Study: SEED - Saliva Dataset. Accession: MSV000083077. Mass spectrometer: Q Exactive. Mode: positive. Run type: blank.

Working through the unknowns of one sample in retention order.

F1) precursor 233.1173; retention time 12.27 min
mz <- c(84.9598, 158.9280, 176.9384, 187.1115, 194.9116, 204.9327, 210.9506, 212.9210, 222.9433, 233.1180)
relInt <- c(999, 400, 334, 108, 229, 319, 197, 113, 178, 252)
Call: Likely inorganic or metal-containing ion.

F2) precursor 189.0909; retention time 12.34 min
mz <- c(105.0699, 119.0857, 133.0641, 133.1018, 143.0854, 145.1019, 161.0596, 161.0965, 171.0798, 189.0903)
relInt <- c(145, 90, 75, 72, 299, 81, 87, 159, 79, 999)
ion <- c("C8H9+ loss of C4H4O2", "C9H11+ loss of C3H2O2", "C9H9O+ loss of C3H4O", "C10H13+ loss of C2O2", "C11H11+ loss of CH2O2", "C11H13+ loss of CO2", "C10H9O2+ loss of C2H4", "C11H13O+ loss of CO", "C12H11O+ loss of H2O", "precursor")
Call: C12H13O2+; most likely C12H12O2 as [M+H]+. No structure assigned.

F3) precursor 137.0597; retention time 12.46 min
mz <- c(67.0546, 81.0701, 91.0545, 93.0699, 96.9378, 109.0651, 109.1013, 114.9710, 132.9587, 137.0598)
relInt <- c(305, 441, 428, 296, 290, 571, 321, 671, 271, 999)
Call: The ion is C8H9O2+.
